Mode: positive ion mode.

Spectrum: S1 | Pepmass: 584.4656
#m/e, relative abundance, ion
399.3239, 999, C27H43O2+
191.1782, 615, C14H23+
209.1524, 180, C13H21O2+
400.3269, 162, 
149.1318, 70, 
207.1366, 70, C13H19O2+
195.1367, 69, C12H19O2+
192.1830, 67, 
205.1935, 64, C15H25+
135.1169, 57, 
247.1694, 52, 
95.0856, 47, C7H11+
203.1789, 42, C15H23+
217.1952, 41, 
Assignment: Best ion formula, uncertain: C37H62NO4+. Estimated probability 0.79. Elutes at 1006 s.

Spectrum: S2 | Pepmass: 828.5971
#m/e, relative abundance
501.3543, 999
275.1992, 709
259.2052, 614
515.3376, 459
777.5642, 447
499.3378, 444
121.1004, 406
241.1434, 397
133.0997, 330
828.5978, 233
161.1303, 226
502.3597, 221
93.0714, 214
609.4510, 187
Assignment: No confident formula. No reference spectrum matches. Elutes at 1003 s.

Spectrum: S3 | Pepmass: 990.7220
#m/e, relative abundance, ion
109.1013, 999, 
95.0856, 798, C7H11+
149.1325, 724, 
105.0694, 714, C8H9+
93.0690, 709, C7H9+
259.2054, 686, 
275.1990, 667, C18H27O2+
261.2191, 660, C18H29O+
121.0993, 647, 
147.1174, 623, 
165.1265, 611, C11H17O+
159.1154, 597, C12H15+
161.1331, 565, 
145.0987, 535, 
Assignment: Best ion formula, uncertain: C57H100NO12+. Estimated probability 0.66. Elutes at 1006 s.

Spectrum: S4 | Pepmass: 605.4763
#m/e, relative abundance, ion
219.1729, 999, C15H23O+
587.4652, 956, C37H63O5+
313.2721, 879, C19H37O3+
275.1982, 817, C18H27O2+
349.2343, 316, C21H33O4+
588.4655, 222, 
109.0648, 138, C7H9O+
247.2047, 94, C17H27O+
81.0696, 84, C6H9+
119.0839, 78, C9H11+
257.1904, 76, 
314.2741, 75, 
145.0993, 73, C11H13+
276.2090, 72, 
Assignment: Best ion formula, uncertain: C37H65O6+. Elutes at 1009 s.

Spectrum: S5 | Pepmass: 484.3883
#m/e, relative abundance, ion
413.3756, 999, 
395.3649, 552, 
431.3409, 342, C29H48Cl+
414.3781, 181, 
301.2511, 173, 
449.3510, 150, C29H50ClO+
484.3833, 124, C29H55ClNO2+ (precursor)
396.3713, 116, C29H48+•
423.3604, 106, 
424.3637, 104, 
283.2418, 84, 
319.2173, 80, 
159.1167, 79, 
297.2590, 73, 
Assignment: Best ion formula, uncertain: C29H55ClNO2+. Estimated probability 0.89. Elutes at 1005 s.

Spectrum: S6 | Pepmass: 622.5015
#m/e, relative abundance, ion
587.4643, 999, C37H63O5+
275.1992, 837, C18H27O2+
313.2713, 763, C19H37O3+
349.2346, 626, C21H33O4+
588.4674, 297, 
133.0993, 142, 
149.1306, 138, 
219.1724, 138, C15H23O+
95.0848, 137, C7H11+
109.0656, 117, 
159.1165, 109, C12H15+
247.2030, 100, C17H27O+
177.1646, 97, 
109.1013, 96, C8H13+
Assignment: Best ion formula, uncertain: C37H68NO6+. Elutes at 1006 s.

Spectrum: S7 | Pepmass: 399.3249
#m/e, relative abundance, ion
399.3227, 999, C27H43O2+ (precursor)
191.1788, 627, C14H23+
209.1524, 480, C13H21O2+
195.1351, 156, 
149.1313, 142, 
135.1154, 138, 
95.0856, 100, C7H11+
203.1790, 97, C15H23+
247.1683, 84, C16H23O2+
163.1486, 73, 
137.1329, 72, 
205.1945, 70, C15H25+
191.1392, 67, 
235.1669, 65, C15H23O2+
Assignment: Best ion formula, uncertain: C27H43O2+. Estimated probability 0.78. Elutes at 1007 s.

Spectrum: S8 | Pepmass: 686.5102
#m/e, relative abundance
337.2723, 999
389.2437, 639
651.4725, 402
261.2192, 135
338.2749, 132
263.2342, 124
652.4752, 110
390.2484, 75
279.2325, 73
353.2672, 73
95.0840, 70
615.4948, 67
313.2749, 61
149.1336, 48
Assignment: Precursor loses H2O + NH3 to 651.4725. Small ions: 95.0840 C7H11+. No confident formula. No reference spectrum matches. Elutes at 1005 s.

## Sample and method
Source: Euphorbia lagascae
Instrument: maXis
Preparation in this study: Frozen whole plants ground, extracted with ethyl acetate then acetonitrile under sonication, redissolved at 10 mg/ml in methanol/acetonitrile 3:7 with ammonium formate; qTOF maXis II, ESI positive, reverse phase C18.
Sample metadata: extract: ethyl acetate then acetonitrile; setting: botanical garden greenhouse; material: whole plant, pooled specimens; method: LC-MS/MS reverse phase C18, ESI positive, qTOF maXis II
Project: Metabolomic profiles of 43 Euphorbia species
Tags: Euphorbia, LC-MS
MassIVE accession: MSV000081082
